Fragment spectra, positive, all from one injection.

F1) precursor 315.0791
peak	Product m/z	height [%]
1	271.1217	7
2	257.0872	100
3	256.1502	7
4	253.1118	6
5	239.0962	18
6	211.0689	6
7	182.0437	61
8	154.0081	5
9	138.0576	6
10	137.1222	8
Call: Likely EDTA, O=C(O)CN(CCN(CC(=O)O)CC(=O)O)CC(=O)O (C10H16N2O8, [M+Na]+). This scan alone may not settle the call. Retention time: 4.3 min.
Chance of each structure for C10H16N2O8 [M+Na]+: EDTA, O=C(O)CN(CCN(CC(=O)O)CC(=O)O)CC(=O)O 75%; other 25%

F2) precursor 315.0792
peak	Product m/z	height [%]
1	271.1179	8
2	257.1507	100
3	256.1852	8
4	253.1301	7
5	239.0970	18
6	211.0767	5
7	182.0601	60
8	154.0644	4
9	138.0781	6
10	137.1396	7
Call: Best ion formula, uncertain: C10H16N2NaO8+. This scan alone may not settle the call. Some main peaks are unassigned, so the spectrum may be mixed. Retention time: 4.4 min.

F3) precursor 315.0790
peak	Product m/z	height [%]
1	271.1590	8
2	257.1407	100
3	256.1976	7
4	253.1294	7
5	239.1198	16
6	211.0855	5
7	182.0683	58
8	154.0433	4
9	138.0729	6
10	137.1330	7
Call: Best ion formula, uncertain: C10H16N2NaO8+. This scan alone may not settle the call. Some main peaks are unassigned, so the spectrum may be mixed. Retention time: 4.3 min.

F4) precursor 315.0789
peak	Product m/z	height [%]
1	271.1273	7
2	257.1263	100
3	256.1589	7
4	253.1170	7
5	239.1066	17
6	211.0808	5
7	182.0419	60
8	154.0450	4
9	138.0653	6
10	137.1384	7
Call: Best ion formula, uncertain: C10H16N2NaO8+. Some main peaks are unassigned, so the spectrum may be mixed. Retention time: 4.2 min.

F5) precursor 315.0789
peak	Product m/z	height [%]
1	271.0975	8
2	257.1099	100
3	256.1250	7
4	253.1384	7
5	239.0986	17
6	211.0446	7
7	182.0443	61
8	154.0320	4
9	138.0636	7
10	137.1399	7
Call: Best ion formula, uncertain: C10H16N2NaO8+. This scan alone may not settle the call. Some main peaks are unassigned, so the spectrum may be mixed. Retention time: 4.2 min.

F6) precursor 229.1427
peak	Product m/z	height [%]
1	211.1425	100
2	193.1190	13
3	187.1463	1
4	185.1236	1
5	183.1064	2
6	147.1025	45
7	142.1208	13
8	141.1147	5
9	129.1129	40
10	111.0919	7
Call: Best ion formula, uncertain: C12H21O4+. This scan alone may not settle the call. Retention time: 4.6 min.

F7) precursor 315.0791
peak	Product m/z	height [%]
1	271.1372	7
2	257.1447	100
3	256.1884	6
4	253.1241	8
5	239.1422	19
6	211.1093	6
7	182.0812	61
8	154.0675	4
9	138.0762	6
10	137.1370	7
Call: Best ion formula, uncertain: C10H16N2NaO8+. This scan alone may not settle the call. Some main peaks are unassigned, so the spectrum may be mixed. Retention time: 4.5 min.

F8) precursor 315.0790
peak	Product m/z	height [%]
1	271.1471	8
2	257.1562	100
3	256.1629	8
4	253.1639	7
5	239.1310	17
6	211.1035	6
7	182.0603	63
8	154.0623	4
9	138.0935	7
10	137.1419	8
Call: Best ion formula, uncertain: C10H16N2NaO8+. This scan alone may not settle the call. Some main peaks are unassigned, so the spectrum may be mixed. Retention time: 4.4 min.

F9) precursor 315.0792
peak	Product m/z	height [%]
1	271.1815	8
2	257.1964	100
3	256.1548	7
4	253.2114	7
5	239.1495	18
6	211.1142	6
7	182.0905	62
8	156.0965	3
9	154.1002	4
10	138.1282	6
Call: Composition C10H16N2NaO8+; not identified further. This scan alone may not settle the call. Some main peaks are unassigned, so the spectrum may be mixed. Retention time: 4.3 min.

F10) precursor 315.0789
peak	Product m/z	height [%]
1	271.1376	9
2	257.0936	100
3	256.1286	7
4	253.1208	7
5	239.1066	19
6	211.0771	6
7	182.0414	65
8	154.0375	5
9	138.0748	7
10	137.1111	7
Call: Best ion formula, uncertain: C10H16N2NaO8+. This scan alone may not settle the call. Some main peaks are unassigned, so the spectrum may be mixed. Retention time: 4.2 min.

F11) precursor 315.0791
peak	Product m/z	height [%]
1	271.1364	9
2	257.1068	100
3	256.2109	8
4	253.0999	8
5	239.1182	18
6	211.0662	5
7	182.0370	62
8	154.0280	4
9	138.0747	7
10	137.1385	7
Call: Composition C10H16N2NaO8+; not identified further. This scan alone may not settle the call. Some main peaks are unassigned, so the spectrum may be mixed. Retention time: 4.3 min.

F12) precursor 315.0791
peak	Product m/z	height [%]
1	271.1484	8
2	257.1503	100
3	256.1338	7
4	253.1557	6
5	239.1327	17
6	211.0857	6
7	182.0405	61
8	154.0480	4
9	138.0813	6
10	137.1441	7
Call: Best ion formula, uncertain: C10H16N2NaO8+. This scan alone may not settle the call. Some main peaks are unassigned, so the spectrum may be mixed. Retention time: 4.2 min.

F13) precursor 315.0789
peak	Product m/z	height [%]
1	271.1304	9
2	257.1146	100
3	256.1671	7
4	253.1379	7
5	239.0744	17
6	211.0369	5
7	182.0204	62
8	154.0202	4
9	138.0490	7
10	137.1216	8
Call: Composition C10H16N2NaO8+; not identified further. This scan alone may not settle the call. Some main peaks are unassigned, so the spectrum may be mixed. Retention time: 4.1 min.

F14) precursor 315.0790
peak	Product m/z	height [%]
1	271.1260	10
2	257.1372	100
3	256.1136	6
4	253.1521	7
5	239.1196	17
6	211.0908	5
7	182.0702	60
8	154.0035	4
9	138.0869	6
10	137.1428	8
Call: Best ion formula, uncertain: C10H16N2NaO8+. This scan alone may not settle the call. Some main peaks are unassigned, so the spectrum may be mixed. Retention time: 4.5 min.

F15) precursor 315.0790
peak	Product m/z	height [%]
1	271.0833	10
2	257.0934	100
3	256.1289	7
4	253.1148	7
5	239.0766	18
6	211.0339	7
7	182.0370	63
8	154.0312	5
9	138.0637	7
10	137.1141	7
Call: Best ion formula, uncertain: C10H16N2NaO8+. This scan alone may not settle the call. Some main peaks are unassigned, so the spectrum may be mixed. Retention time: 4.6 min.

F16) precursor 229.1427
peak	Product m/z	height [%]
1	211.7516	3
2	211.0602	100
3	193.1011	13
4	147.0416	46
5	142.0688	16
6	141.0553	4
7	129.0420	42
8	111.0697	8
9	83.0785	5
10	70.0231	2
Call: Best ion formula, uncertain: C12H21O4+. This scan alone may not settle the call. Some main peaks are unassigned, so the spectrum may be mixed. Retention time: 4.6 min.

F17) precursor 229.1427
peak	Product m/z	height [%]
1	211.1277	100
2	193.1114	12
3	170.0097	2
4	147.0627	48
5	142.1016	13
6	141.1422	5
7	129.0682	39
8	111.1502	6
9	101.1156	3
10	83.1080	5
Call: Best ion formula, uncertain: C12H21O4+. This scan alone may not settle the call. Some main peaks are unassigned, so the spectrum may be mixed. Retention time: 4.6 min.

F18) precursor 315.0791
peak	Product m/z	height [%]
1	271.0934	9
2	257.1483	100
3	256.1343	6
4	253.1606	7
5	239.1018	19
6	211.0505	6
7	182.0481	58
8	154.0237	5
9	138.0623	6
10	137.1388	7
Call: Best ion formula, uncertain: C10H16N2NaO8+. This scan alone may not settle the call. Some main peaks are unassigned, so the spectrum may be mixed. Retention time: 4.4 min.

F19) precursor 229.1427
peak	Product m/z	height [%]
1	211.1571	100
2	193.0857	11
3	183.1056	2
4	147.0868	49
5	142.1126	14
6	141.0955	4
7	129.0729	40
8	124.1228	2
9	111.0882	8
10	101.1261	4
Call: Composition C12H21O4+; not identified further. This scan alone may not settle the call. Some main peaks are unassigned, so the spectrum may be mixed. Retention time: 4.6 min.

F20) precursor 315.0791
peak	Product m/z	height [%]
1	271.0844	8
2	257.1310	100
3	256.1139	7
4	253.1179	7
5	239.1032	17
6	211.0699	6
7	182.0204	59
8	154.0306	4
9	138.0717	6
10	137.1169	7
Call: Best ion formula, uncertain: C10H16N2NaO8+. This scan alone may not settle the call. Some main peaks are unassigned, so the spectrum may be mixed. Retention time: 4.5 min.

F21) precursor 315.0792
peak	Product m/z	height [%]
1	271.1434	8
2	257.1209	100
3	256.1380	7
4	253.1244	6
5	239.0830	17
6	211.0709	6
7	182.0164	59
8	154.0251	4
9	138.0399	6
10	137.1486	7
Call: Best ion formula, uncertain: C10H16N2NaO8+. This scan alone may not settle the call. Some main peaks are unassigned, so the spectrum may be mixed. Retention time: 4.4 min.

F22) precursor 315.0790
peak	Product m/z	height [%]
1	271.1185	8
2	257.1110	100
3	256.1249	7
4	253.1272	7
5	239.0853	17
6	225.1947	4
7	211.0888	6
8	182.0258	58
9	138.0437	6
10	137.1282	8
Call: Composition C10H16N2NaO8+; not identified further. This scan alone may not settle the call. Some main peaks are unassigned, so the spectrum may be mixed. Retention time: 4.3 min.

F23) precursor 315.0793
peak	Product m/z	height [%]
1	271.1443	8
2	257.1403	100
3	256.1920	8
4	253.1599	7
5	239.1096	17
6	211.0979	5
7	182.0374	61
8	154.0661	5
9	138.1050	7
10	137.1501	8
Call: Composition C10H16N2NaO8+; not identified further. This scan alone may not settle the call. Some main peaks are unassigned, so the spectrum may be mixed. Retention time: 4.5 min.

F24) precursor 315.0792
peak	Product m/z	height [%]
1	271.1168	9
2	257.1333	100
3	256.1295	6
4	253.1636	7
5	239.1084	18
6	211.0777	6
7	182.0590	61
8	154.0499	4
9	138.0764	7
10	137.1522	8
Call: Best ion formula, uncertain: C10H16N2NaO8+. This scan alone may not settle the call. Some main peaks are unassigned, so the spectrum may be mixed. Retention time: 4.3 min.

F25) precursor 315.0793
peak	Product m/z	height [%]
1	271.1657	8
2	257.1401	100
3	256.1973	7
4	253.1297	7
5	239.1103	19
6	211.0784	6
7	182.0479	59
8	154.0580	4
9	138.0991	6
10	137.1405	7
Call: Best ion formula, uncertain: C10H16N2NaO8+. This scan alone may not settle the call. Some main peaks are unassigned, so the spectrum may be mixed. Retention time: 4.4 min.

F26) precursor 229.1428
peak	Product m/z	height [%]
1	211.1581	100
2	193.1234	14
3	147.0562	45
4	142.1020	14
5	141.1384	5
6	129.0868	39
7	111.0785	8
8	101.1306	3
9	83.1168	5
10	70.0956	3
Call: Best ion formula, uncertain: C12H21O4+. This scan alone may not settle the call. Some main peaks are unassigned, so the spectrum may be mixed. Retention time: 4.6 min.

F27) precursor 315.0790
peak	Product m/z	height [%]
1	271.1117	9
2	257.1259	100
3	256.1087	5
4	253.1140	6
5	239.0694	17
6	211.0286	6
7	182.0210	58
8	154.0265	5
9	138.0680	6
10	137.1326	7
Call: Best ion formula, uncertain: C10H16N2NaO8+. This scan alone may not settle the call. Some main peaks are unassigned, so the spectrum may be mixed. Retention time: 4.5 min.

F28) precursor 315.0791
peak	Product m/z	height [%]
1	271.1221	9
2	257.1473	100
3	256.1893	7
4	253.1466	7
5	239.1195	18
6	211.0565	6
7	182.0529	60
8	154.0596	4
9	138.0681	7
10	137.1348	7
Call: Best ion formula, uncertain: C10H16N2NaO8+. This scan alone may not settle the call. Some main peaks are unassigned, so the spectrum may be mixed. Retention time: 4.4 min.

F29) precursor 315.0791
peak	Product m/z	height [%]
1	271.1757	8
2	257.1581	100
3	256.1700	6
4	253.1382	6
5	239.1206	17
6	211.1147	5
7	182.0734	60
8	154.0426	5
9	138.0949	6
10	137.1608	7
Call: Best ion formula, uncertain: C10H16N2NaO8+. This scan alone may not settle the call. Some main peaks are unassigned, so the spectrum may be mixed. Retention time: 4.2 min.

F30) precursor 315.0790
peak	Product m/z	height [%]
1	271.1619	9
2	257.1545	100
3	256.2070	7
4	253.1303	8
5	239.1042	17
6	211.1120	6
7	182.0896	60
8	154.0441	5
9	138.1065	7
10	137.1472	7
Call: Best ion formula, uncertain: C10H16N2NaO8+. This scan alone may not settle the call. Some main peaks are unassigned, so the spectrum may be mixed. Retention time: 4.2 min.

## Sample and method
Source: Homo sapiens
Mass spectrometer: LTQ Orbitrap Velos (Thermo Scientific)
Material: maternal plasma
Dataset: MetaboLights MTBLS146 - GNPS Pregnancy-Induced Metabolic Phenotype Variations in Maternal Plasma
Keywords: Homo sapiens
Accession: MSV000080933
